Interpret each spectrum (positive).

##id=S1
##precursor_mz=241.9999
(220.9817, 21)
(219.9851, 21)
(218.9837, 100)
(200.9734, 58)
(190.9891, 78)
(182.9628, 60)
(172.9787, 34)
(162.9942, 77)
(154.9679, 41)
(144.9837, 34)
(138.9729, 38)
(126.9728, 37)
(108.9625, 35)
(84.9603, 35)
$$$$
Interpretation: Reads as inorganic or metal-containing ion. Retention 0.2 min.

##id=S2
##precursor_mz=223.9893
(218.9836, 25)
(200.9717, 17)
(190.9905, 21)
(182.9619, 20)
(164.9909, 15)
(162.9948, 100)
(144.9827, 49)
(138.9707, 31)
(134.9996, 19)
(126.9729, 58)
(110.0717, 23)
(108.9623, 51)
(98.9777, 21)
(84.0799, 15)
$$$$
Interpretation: Reads as inorganic or metal-containing ion. Retention 0.2 min.

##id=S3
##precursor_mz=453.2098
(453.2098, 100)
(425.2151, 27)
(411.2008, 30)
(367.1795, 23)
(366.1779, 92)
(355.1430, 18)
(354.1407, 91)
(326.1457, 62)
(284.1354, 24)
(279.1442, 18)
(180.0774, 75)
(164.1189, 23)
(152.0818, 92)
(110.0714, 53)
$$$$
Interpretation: Precursor loses CO to 425.2151, C2H2O to 411.2008. Retention 0.5 min.

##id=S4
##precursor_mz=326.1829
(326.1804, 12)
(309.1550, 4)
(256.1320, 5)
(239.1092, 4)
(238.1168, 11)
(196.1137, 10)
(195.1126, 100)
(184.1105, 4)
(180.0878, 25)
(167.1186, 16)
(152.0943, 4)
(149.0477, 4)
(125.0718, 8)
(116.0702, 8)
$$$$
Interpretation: C14H24N5O4+; most likely C14H23N5O4 as [M+H]+. No structure assigned. Retention 0.7 min.
Peaks:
  116.0702 C5H10NO2+
  125.0718 C6H9N2O+
  167.1186 C9H15N2O+ loss of C5H9N3O3
  180.0878 C7H10N5O+ loss of C7H14O3
  195.1126 C10H15N2O2+ loss of C4H9N3O2
  238.1168 C11H16N3O3+ loss of C3H8N2O
  326.1804 precursor
Structure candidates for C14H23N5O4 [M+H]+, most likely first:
  0.10 NC(=O)CC(NC(=O)C1CCCN1C(=O)C1CCCN1)C(N)=O
  0.04 NCCCC1NC(=O)C2CCCN2C(=O)CNC(=O)CNC1=O (in silico)
  0.86 not listed

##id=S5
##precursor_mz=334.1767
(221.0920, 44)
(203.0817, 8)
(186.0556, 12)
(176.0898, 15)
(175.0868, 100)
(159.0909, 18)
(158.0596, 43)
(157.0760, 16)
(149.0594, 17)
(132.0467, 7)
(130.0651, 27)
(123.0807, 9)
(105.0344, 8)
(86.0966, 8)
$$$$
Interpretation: C17H24N3O4+; most likely C17H23N3O4 as [M+H]+. No structure assigned. Likely class: Carboxylic acids and derivatives. Retention 1.1 min.
Peaks:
  86.0966 C5H12N+
  105.0344 C7H5O+
  130.0651 C9H8N+
  149.0594 C9H9O2+ loss of C8H15N3O2
  157.0760 C10H9N2+ loss of C7H15NO4
  158.0596 C10H8NO+ loss of C7H16N2O3
  159.0909 C10H11N2+ loss of C7H13NO4
  175.0868 C10H11N2O+ loss of C7H13NO3
  186.0556 C11H8NO2+ loss of C6H16N2O2
  203.0817 C11H11N2O2+ loss of C6H13NO2
  221.0920 C11H13N2O3+ loss of C6H11NO
Structure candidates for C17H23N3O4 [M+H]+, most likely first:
  0.11 CC(C)CC(NC(=O)C(N)CC1C(=O)Nc2ccccc21)C(=O)O
  0.04 CC(C)CC(N)C(=O)NC(CC1C(=O)Nc2ccccc21)C(=O)O (in silico)
  0.85 not listed

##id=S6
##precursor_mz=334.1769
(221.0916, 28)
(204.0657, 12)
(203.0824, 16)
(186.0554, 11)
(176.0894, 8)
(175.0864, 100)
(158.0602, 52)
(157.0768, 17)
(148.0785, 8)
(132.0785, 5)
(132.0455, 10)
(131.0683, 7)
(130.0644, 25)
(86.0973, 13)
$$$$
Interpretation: C17H24N3O4+; most likely C17H23N3O4 as [M+H]+. No structure assigned. Likely class: Carboxylic acids and derivatives. Retention 1.2 min.
Peaks:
  86.0973 C5H12N+
  130.0644 C9H8N+
  132.0455 C8H6NO+
  157.0768 C10H9N2+ loss of C7H15NO4
  158.0602 C10H8NO+ loss of C7H16N2O3
  175.0864 C10H11N2O+ loss of C7H13NO3
  186.0554 C11H8NO2+ loss of C6H16N2O2
  203.0824 C11H11N2O2+ loss of C6H13NO2
  204.0657 C11H10NO3+ loss of C6H14N2O
  221.0916 C11H13N2O3+ loss of C6H11NO
Structure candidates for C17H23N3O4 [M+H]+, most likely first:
  0.11 CC(C)CC(NC(=O)C(N)CC1C(=O)Nc2ccccc21)C(=O)O
  0.04 CC(C)CC(N)C(=O)NC(CC1C(=O)Nc2ccccc21)C(=O)O (in silico)
  0.85 not listed

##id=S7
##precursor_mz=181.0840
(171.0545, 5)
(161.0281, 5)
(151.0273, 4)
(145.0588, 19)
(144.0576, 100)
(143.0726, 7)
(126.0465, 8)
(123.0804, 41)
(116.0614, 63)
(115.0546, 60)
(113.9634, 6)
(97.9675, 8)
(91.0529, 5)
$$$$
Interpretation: Ranked ion formulas (unconfirmed): C10H13O3+, score 0.45. Retention 1.7 min.

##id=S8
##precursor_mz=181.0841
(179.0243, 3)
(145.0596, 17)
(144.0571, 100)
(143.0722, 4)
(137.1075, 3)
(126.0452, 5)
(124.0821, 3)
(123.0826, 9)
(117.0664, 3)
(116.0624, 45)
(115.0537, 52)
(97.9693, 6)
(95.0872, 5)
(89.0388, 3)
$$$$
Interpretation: Ranked ion formulas (unconfirmed): C10H13O3+, score 0.41. Retention 1.7 min.

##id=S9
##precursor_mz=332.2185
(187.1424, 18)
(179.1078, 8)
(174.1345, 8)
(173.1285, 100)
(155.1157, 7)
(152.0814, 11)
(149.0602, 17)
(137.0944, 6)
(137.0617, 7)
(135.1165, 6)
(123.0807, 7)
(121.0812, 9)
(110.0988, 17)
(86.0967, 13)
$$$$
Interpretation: C15H30N3O5+; most likely C15H29N3O5 as [M+H]+. No structure assigned. A better scan would help confirm this. Retention 2.7 min.
Peaks:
  86.0967 C5H12N+
  135.1165 C10H15+ loss of C5H15N3O5
  149.0602 C9H9O2+ loss of C6H21N3O3
  152.0814 C7H10N3O+ loss of C8H20O4
  173.1285 C8H17N2O2+ loss of C7H13NO3
  179.1078 C11H15O2+ loss of C4H15N3O3
  187.1424 C9H19N2O2+ loss of C6H11NO3
Structure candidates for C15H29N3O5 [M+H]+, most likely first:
  0.17 Thr-Val-Ile, CCC(C)C(NC(=O)C(NC(=O)C(N)C(C)O)C(C)C)C(=O)O
  0.16 Thr-Val-Leu, CC(C)CC(NC(=O)C(NC(=O)C(N)C(C)O)C(C)C)C(=O)O
  0.67 not listed

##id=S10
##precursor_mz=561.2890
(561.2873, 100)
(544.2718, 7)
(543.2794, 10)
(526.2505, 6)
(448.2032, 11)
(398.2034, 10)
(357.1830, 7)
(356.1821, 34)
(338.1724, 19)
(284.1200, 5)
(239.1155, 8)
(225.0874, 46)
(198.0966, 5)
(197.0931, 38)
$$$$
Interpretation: Precursor loses H2O to 543.2794, H2O + NH3 to 526.2505. Retention 2.8 min.

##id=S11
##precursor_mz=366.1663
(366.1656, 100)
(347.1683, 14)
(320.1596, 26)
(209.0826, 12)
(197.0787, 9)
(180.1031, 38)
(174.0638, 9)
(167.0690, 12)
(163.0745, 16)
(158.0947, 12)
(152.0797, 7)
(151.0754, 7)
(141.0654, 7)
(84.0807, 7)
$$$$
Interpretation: Precursor loses CH2O2 to 320.1596. Ranked ion formulas (unconfirmed): C17H24N3O6+, score 0.82. The first would be C17H23N3O6 as [M+H]+. Assuming C17H24N3O6+: fragment formulas: 320.1596 C16H22N3O4+, 209.0826 C11H13O4+, 180.1031 C10H14NO2+, 163.0745 C10H11O2+, 158.0947 C11H12N+, 151.0754 C9H11O2+, 141.0654 C6H9N2O2+, 84.0807 C5H10N+. Retention 2.9 min.

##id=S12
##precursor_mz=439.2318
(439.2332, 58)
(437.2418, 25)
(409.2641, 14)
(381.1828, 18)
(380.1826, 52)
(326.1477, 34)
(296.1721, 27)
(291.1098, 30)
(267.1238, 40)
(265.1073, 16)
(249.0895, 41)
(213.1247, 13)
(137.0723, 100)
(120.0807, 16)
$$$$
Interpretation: No confident match or formula. Retention 3.4 min.

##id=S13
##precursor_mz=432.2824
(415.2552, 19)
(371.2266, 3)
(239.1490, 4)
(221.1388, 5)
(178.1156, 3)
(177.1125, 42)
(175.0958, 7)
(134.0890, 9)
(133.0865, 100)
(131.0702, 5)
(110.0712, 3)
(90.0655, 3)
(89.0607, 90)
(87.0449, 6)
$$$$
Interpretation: Likely Nonaethylene glycol, OCCOCCOCCOCCOCCOCCOCCOCCOCCO (C18H38O10, [M+NH4]+). Likely class: Organooxygen compounds. Retention 3.5 min.
Peaks:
  87.0449 C4H7O2+
  89.0607 C4H9O2+
  131.0702 C6H11O3+
  133.0865 C6H13O3+
  175.0958 C8H15O4+
  177.1125 C8H17O4+
  221.1388 C10H21O5+
  415.2552 C18H39O10+ loss of NH3
Structure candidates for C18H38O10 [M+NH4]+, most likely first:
  0.86 Nonaethylene glycol, OCCOCCOCCOCCOCCOCCOCCOCCOCCO
  0.14 not listed

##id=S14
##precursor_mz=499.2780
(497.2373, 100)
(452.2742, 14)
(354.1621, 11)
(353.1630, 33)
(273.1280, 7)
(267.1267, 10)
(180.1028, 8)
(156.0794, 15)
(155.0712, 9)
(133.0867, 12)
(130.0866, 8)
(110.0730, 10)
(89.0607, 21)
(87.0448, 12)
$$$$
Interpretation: Best ion formula, uncertain: C22H43O12+. A better scan would help confirm this. Retention 3.6 min.

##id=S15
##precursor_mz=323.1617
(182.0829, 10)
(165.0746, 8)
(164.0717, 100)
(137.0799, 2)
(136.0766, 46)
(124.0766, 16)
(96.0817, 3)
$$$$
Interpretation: Best ion formula, uncertain: C16H23N2O5+. Retention 3.6 min.
Peaks:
  124.0766 C7H10NO+ loss of C9H13NO4
  136.0766 C8H10NO+ loss of C8H13NO4
  164.0717 C9H10NO2+ loss of C7H13NO3
  182.0829 C9H12NO3+ loss of C7H11NO2

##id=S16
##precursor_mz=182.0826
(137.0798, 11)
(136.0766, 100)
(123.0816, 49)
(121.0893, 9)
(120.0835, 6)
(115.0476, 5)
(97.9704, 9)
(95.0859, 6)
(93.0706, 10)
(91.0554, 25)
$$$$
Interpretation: C9H12NO3+; most likely C9H11NO3 as [M+H]+. No structure assigned. A better scan would help confirm this. Retention 3.7 min.
Peaks:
  91.0554 C7H7+ loss of C2H5NO3
  93.0706 C7H9+ loss of C2H3NO3
  95.0859 C7H11+ loss of C2HNO3
  136.0766 C8H10NO+ loss of CH2O2

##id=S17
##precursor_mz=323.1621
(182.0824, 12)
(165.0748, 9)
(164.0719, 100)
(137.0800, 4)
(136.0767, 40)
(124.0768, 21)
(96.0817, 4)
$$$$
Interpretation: Best ion formula, uncertain: C16H23N2O5+. Retention 3.7 min.
Peaks:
  96.0817 C6H10N+
  124.0768 C7H10NO+ loss of C9H13NO4
  136.0767 C8H10NO+ loss of C8H13NO4
  164.0719 C9H10NO2+ loss of C7H13NO3
  182.0824 C9H12NO3+ loss of C7H11NO2

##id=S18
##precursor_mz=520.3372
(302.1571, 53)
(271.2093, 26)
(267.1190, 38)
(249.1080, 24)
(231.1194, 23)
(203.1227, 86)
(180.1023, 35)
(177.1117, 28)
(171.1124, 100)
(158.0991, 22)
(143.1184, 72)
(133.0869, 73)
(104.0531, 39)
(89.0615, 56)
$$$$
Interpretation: Ion formula C22H50NO12+; adduct and structure open. A better scan would help confirm this. Much of the strong signal is not assigned to this ion. Retention 3.8 min.

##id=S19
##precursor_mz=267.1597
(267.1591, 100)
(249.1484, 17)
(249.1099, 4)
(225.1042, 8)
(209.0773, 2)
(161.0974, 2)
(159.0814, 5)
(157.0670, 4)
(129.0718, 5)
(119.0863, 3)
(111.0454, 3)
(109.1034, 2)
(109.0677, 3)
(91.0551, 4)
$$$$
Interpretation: Ion formula C15H23O4+; adduct and structure open. Retention 3.8 min.

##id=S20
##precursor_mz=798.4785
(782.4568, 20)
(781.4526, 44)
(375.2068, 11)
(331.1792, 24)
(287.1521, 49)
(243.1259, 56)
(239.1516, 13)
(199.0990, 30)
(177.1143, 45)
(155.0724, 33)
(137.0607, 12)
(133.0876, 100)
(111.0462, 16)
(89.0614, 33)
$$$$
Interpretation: Precursor loses NH3 to 781.4526. Low-mass fragments fit 89.0614 C4H9O2+. Retention 3.9 min.

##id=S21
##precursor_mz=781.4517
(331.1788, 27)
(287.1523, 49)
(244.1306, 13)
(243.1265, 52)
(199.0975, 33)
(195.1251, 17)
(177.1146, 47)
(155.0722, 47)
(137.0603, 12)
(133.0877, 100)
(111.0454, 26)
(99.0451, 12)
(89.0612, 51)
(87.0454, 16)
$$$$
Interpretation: Low-mass fragments fit 111.0454 C6H7O2+, 89.0612 C4H9O2+, 87.0454 C4H7O2+. Retention 3.9 min.

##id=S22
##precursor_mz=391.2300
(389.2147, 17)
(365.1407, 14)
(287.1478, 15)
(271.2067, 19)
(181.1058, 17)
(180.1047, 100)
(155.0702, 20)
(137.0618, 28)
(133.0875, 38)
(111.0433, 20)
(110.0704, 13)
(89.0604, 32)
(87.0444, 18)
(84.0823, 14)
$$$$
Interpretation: Low-mass fragments fit 89.0604 C4H9O2+, 87.0444 C4H7O2+, 84.0823 C5H10N+. Retention 3.9 min.

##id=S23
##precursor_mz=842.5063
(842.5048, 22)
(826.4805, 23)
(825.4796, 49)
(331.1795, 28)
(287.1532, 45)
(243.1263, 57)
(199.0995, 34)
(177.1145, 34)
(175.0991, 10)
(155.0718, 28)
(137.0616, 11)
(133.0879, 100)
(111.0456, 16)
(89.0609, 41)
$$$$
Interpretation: Precursor loses NH3 to 825.4796. Low-mass fragments fit 111.0456 C6H7O2+, 89.0609 C4H9O2+. Retention 3.9 min.

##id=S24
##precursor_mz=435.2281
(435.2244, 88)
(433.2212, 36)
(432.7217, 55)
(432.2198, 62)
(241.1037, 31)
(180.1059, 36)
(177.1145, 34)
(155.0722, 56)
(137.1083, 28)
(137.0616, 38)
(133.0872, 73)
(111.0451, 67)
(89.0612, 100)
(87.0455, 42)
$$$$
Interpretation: Low-mass fragments fit 137.1083 C8H13N2+, 89.0612 C4H9O2+, 87.0455 C4H7O2+. Retention 4.0 min.

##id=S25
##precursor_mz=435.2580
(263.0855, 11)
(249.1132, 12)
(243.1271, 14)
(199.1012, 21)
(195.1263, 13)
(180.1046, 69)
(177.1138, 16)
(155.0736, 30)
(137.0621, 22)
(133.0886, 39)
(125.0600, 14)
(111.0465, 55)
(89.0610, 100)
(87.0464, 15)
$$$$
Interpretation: Low-mass fragments fit 89.0610 C4H9O2+. Retention 4.0 min.

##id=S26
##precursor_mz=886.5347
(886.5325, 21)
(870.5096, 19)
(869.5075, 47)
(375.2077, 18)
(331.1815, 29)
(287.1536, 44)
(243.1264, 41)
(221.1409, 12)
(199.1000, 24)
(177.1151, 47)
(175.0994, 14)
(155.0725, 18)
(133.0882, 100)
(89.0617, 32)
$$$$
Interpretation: Precursor loses NH3 to 869.5075. Retention 4.0 min.

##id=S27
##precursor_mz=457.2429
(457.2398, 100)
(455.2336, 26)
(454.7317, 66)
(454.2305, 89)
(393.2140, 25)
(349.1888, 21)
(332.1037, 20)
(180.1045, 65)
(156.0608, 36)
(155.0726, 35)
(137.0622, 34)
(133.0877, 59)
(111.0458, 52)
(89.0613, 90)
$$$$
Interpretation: Low-mass fragments fit 89.0613 C4H9O2+. Retention 4.0 min.

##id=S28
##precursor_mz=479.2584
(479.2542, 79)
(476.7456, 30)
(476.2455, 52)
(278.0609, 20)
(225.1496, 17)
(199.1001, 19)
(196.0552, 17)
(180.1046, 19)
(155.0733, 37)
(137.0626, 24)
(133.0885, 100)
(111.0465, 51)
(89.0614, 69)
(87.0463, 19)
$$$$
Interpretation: Unassigned. Retention 4.1 min.

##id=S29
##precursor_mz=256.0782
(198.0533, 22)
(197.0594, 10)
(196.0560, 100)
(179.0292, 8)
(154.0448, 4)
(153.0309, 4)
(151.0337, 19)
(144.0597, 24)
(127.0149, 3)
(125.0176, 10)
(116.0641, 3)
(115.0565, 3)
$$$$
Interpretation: Precursor loses C2H4O2 to 196.0560. Retention 4.1 min.

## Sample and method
Organism: Homo sapiens
MS platform: maXis
Preparation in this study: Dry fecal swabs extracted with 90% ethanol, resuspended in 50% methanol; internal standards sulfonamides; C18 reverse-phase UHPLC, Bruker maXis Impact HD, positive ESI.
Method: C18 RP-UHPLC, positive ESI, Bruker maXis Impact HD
Material: feces (swab extract)
Extract: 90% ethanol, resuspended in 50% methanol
Data set: feeding study
Repository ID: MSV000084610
